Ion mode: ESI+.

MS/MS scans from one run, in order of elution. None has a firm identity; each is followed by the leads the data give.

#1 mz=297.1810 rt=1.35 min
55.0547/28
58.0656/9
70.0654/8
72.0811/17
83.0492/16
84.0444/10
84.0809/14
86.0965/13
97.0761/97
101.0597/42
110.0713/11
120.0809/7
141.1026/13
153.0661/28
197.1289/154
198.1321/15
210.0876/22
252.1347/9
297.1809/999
Tentative composition C15H25N2O4+. Confidence 0.81.
Annotated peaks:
- 55.0547: C4H7+
- 58.0656: C3H8N+
- 70.0654: C4H8N+
- 72.0811: C4H10N+
- 83.0492: C5H7O+
- 84.0444: C4H6NO+
- 84.0809: C5H10N+
- 86.0965: C5H12N+
- 97.0761: C5H9N2+
- 101.0597: C5H9O2+
- 120.0809: C8H10N+
- 141.1026: C7H13N2O+
- 153.0661: C7H9N2O2+
- 197.1289: C10H17N2O2+
- 297.1809: C15H25N2O4+ precursor

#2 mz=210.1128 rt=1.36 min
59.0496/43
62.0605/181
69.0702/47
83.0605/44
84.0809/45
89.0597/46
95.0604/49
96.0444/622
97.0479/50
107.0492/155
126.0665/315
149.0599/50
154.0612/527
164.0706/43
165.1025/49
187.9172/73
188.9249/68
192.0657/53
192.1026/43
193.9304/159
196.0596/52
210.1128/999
The ion is C11H16NO3+. A better scan would help confirm this.

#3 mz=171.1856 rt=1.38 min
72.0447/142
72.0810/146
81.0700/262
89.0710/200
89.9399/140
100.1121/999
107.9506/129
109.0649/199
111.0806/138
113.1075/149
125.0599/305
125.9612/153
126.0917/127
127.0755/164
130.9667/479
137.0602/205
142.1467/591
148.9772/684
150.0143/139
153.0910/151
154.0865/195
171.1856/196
C10H23N2+; most likely C10H22N2 as [M+H]+. No structure assigned. Some main peaks are unassigned, so the spectrum may be mixed.

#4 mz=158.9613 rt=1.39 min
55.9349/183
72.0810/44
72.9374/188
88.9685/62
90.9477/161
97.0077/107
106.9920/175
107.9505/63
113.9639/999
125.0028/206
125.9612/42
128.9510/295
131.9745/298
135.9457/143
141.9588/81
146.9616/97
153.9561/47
Reads as inorganic or metal-containing ion. Confidence 0.80.

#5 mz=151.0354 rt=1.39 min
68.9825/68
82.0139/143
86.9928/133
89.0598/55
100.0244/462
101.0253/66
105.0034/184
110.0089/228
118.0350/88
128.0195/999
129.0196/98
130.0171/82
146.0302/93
Probably not a sample metabolite as such: magnesium adduct ion, MgC5H7N2O2+. Confidence 0.79.

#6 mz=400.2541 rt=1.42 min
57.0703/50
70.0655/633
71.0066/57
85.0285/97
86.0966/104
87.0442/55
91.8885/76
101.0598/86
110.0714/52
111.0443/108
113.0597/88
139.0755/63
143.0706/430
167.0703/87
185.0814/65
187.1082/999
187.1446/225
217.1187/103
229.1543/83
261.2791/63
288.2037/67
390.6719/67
Fragments with one fitting formula: 143.0706 C7H11O3+, 139.0755 C8H11O2+, 113.0597 C6H9O2+, 111.0443 C6H7O2+, 110.0714 C5H8N3+, 101.0598 C5H9O2+, 87.0442 C4H7O2+, 86.0966 C5H12N+, 85.0285 C4H5O2+, 70.0655 C4H8N+. Commonly read as 70.0655 (proline immonium), though other structures fit. No confident formula. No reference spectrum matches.

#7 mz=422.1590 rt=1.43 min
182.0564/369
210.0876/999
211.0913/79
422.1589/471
[M+H]+ of C19H24ClN5O4; best candidate, uncertain: O=c1n(CCCN2CCN(c3ccc(O)c(Cl)c3)CC2)nc2n1C=CC(O)C2O. Confidence 0.50.
Annotated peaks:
- 182.0564: C7H8N3O3+
- 210.0876: C9H12N3O3+
- 422.1589: C19H25ClN5O4+ precursor
Ranked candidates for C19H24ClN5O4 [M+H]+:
- 50% O=c1n(CCCN2CCN(c3ccc(O)c(Cl)c3)CC2)nc2n1C=CC(O)C2O
- 50% other

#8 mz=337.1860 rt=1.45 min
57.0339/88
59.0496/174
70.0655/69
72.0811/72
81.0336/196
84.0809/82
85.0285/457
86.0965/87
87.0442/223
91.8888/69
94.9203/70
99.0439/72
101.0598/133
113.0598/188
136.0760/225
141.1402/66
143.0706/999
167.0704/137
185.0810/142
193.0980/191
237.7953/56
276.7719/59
Fragments with one fitting formula: 143.0706 C7H11O3+, 136.0760 C8H10NO+, 113.0598 C6H9O2+, 101.0598 C5H9O2+, 99.0439 C5H7O2+, 87.0442 C4H7O2+, 86.0965 C5H12N+, 85.0285 C4H5O2+, 84.0809 C5H10N+, 81.0336 C5H5O+, 72.0811 C4H10N+, 70.0655 C4H8N+, 59.0496 C3H7O+, 57.0339 C3H5O+. Commonly read as 136.0760 (tyrosine immonium), though other structures fit. Ranked ion formulas (unconfirmed): C15H29O8+ (65% of fragment height). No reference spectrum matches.

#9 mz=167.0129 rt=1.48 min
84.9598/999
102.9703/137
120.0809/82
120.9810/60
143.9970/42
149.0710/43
Probably not a sample metabolite as such: calcium adduct ion, CaC5H7N2O2+. Confidence 0.86.

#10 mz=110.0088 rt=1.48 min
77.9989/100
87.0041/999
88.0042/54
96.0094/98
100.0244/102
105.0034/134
Probably not a sample metabolite as such: magnesium adduct ion, MgC3H4NO2+. Confidence 0.94.

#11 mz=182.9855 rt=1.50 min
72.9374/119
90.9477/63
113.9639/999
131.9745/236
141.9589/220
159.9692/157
Reads as inorganic or metal-containing ion. Confidence 0.80.

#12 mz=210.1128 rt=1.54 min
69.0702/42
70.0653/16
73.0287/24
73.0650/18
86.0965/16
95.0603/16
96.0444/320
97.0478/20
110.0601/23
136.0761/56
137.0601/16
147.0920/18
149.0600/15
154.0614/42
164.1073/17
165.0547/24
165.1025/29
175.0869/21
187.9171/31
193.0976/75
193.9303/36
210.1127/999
Tentative composition C11H16NO3+. Confidence 0.68.
Annotated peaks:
- 69.0702: C5H9+
- 70.0653: C4H8N+
- 73.0287: C3H5O2+
- 73.0650: C4H9O+
- 86.0965: C5H12N+
- 96.0444: C5H6NO+
- 110.0601: C6H8NO+
- 136.0761: C8H10NO+
- 137.0601: C8H9O2+
- 149.0600: C9H9O2+
- 164.1073: C10H14NO+
- 165.0547: C9H9O3+
- 210.1127: C11H16NO3+ precursor
Ranked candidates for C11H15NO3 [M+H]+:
- 11% 6-(4-oxo-1-pyridinyl)hexanoic acid, O=C(O)CCCCCn1ccc(=O)cc1
- 9% 2-(3-hydroxypyridin-1-ium-1-yl)-4-methylpentanoate, CC(C)CC(C(=O)[O-])[n+]1cccc(O)c1
- 80% other

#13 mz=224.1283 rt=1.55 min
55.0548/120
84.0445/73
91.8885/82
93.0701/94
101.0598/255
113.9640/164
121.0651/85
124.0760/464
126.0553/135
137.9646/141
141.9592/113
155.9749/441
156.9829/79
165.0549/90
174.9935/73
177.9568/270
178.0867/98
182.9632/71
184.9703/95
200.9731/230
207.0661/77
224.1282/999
The ion is C12H18NO3+. A better scan would help confirm this.

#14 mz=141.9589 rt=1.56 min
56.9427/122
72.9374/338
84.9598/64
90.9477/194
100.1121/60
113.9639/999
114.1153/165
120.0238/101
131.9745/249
Reads as inorganic or metal-containing ion. Confidence 0.80.

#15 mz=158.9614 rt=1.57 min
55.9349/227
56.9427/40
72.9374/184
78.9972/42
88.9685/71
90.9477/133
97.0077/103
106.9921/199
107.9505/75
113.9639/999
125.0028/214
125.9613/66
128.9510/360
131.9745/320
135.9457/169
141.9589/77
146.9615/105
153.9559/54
Reads as inorganic or metal-containing ion. Confidence 0.80.
